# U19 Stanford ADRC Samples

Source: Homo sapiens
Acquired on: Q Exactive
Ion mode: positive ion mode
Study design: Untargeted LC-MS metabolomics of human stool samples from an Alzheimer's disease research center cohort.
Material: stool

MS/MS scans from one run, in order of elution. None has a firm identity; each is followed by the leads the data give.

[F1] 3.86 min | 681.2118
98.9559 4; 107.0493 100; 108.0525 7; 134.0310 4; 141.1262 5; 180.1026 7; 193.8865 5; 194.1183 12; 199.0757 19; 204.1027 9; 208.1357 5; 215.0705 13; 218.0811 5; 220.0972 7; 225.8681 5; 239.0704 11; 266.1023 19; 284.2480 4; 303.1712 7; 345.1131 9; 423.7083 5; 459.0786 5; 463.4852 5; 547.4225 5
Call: Low-mass fragments fit 107.0493 C7H7O+. Candidate ion formulas, none certain: C25H37N4O18+ (82% of fragment height); C34H37N2O11S+ (79% of fragment height).

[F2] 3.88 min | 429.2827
81.0700 4 = C6H9+; 91.8913 4; 93.0700 5 = C7H9+; 95.0857 5 = C7H11+; 99.0442 4 = C5H7O2+; 107.0855 7 = C8H11+; 109.0648 4 = C7H9O+; 109.1012 5 = C8H13+; 121.1014 4 = C9H13+; 123.0807 4 = C8H11O+; 125.0963 9 = C8H13O+; 127.1120 5 = C8H15O+; 136.0760 5; 140.1074 14; 143.1070 7 = C8H15O2+; 147.1171 5 = C11H15+; 151.1118 5 = C10H15O+; 155.1071 5 = C9H15O2+; 161.1326 8 = C12H17+; 180.1020 5; 209.1176 5 = C12H17O3+; 211.1333 4 = C12H19O3+; 255.2110 8 = C19H27+ (C2H15NaO7 lost); 273.2214 25 = C19H29O+ (C2H13NaO6 lost); 377.2327 6; 395.2434 5; 412.3216 24; 429.2826 100 = C21H42NaO7+ (precursor)
Call: Ion C21H42NaO7+, likely [M+Na]+ of C21H42O7; structure open. This ion alone may not settle the call.

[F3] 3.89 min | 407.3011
55.0548 16 = C4H7+; 67.0548 28 = C5H7+; 69.0704 14 = C5H9+; 81.0701 49 = C6H9+; 83.0857 15 = C6H11+; 95.0856 43 = C7H11+; 97.0651 18 = C6H9O+; 97.1014 29 = C7H13+; 99.0808 15 = C6H11O+; 107.0859 19 = C8H11+; 109.1015 18 = C8H13+; 119.0859 13 = C9H11+; 121.1016 19 = C9H13+; 123.1174 14 = C9H15+; 125.0968 18 = C8H13O+; 135.1173 14 = C10H15+; 137.1331 13 = C10H17+; 147.1175 15 = C11H15+; 149.0966 19 = C10H13O+; 153.0915 11 = C9H13O2+; 159.1174 11 = C12H15+; 173.1326 13 = C13H17+; 189.1135 12; 243.2114 11 = C18H27+ (C3H16O7 lost); 261.2220 20 = C18H29O+ (C3H14O6 lost); 279.2323 100 = C18H31O2+ (C3H12O5 lost); 280.2360 17; 297.2434 22 = C18H33O3+ (C3H10O4 lost)
Call: Ion C21H43O7+, likely [M+H]+ of C21H42O7; structure open.

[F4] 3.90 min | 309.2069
55.0547 7 = C4H7+; 57.0704 6 = C4H9+; 83.0493 4 = C5H7O+; 83.0857 2; 89.0598 42; 90.0632 4; 101.0599 9 = C5H9O2+; 101.0962 7 = C6H13O+; 107.0704 20 = C4H11O3+; 111.0442 19 = C6H7O2+ (C12H22O2 lost); 112.0475 2; 129.0549 6 = C6H9O3+ (C12H20O lost); 145.1226 20 = C8H17O2+ (C10H12O2 lost); 146.1259 4; 155.0704 26 = C8H11O3+ (C10H18O lost); 156.0737 3; 157.0861 4 = C8H13O3+ (C10H16O lost); 163.1330 53 = C8H19O3+ (C10H10O lost); 164.1364 10; 173.0811 100 = C8H13O4+ (C10H16 lost); 174.0844 17; 175.0851 2; 217.1073 9; 218.1107 2; 255.1592 6 = C14H23O4+ (C4H6 lost); 256.1622 2; 273.1699 4; 291.1805 2
Call: Tentative composition C18H29O4+. This scan alone may not settle the call.

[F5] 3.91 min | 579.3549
59.9845 5; 62.0665 5; 63.9172 5; 67.0549 6 = C5H7+; 79.0544 6 = C6H7+; 81.0700 9 = C6H9+; 89.0598 16; 91.1161 5; 91.8909 12; 95.0856 14 = C7H11+; 107.0857 6 = C8H11+; 110.0715 34 = C5H8N3+; 115.0214 15; 122.0715 100 = C6H8N3+; 123.0794 43 = C6H9N3+•; 124.0871 44 = C6H10N3+; 125.8568 6; 139.0983 17 = C6H11N4+; 144.0485 10; 147.1167 6 = C11H15+; 149.0824 87 = C7H9N4+; 154.0437 13; 167.0930 62 = C7H11N4O+; 223.8620 6; 283.1233 8 = C20H15N2+; 349.0159 6; 392.2653 6; 398.1295 7
Call: Tentative composition C33H47N4O5+. This scan alone may not settle the call.

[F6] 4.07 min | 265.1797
59.0497 6 = C3H7O+; 67.0546 18 = C5H7+ (C11H18O3 lost); 81.0701 28 = C6H9+ (C10H16O3 lost); 93.0701 7 = C7H9+ (C9H16O3 lost); 95.0856 46 = C7H11+ (C9H14O3 lost); 105.0700 5 = C8H9+ (C8H16O3 lost); 109.1014 15 = C8H13+ (C8H12O3 lost); 119.0858 8 = C9H11+ (C7H14O3 lost); 120.0810 7; 121.1014 9 = C9H13+ (C7H12O3 lost); 122.0715 100; 123.0749 9; 123.0807 5 = C8H11O+ (C8H14O2 lost); 125.0602 8 = C7H9O2+ (C9H16O lost); 133.1017 5 = C10H13+ (C6H12O3 lost); 135.0809 5 = C9H11O+ (C7H14O2 lost); 135.1171 6 = C10H15+ (C6H10O3 lost); 137.0966 8 = C9H13O+ (C7H12O2 lost); 139.0759 10 = C8H11O2+ (C8H14O lost); 144.0481 24; 145.1016 8 = C11H13+ (C5H12O3 lost); 149.0963 8 = C10H13O+ (C6H12O2 lost); 159.1172 6 = C12H15+ (C4H10O3 lost); 166.0865 8; 201.1643 12 = C15H21+ (CH2O2 + H2O lost); 219.1752 5 = C15H23O+ (CH2O2 lost); 247.1695 9 = C16H23O2+ (H2O lost); 265.1799 27 = C16H25O3+ (precursor)
Call: Tentative composition C16H25O3+. Possibly formed in the source.

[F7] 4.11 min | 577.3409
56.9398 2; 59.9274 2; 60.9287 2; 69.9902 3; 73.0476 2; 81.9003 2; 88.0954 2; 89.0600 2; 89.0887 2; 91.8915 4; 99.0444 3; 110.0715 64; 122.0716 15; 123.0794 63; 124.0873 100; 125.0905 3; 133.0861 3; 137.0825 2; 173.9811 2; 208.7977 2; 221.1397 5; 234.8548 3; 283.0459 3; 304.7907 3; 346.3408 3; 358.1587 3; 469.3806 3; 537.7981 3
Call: Low-mass fragments fit 124.0873 C6H10N3+, 122.0716 C6H8N3+, 110.0715 C5H8N3+.

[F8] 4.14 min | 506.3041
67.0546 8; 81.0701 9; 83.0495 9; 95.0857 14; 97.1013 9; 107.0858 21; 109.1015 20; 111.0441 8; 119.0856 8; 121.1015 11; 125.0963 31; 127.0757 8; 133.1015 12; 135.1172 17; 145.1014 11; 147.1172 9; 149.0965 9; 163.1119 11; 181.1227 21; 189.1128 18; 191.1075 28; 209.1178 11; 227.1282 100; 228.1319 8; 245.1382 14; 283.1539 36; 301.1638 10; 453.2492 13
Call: Low-mass fragments fit 163.1119 C11H15O+, 149.0965 C10H13O+, 147.1172 C11H15+, 145.1014 C11H13+, 135.1172 C10H15+, 133.1015 C10H13+, 127.0757 C7H11O2+, 125.0963 C8H13O+, 121.1015 C9H13+, 119.0856 C9H11+, 111.0441 C6H7O2+, 109.1015 C8H13+, 107.0858 C8H11+, 97.1013 C7H13+, 95.0857 C7H11+, 83.0495 C5H7O+, 81.0701 C6H9+, 67.0546 C5H7+. Candidate ion formulas, none certain: C28H45NO5P+ (92% of fragment height).
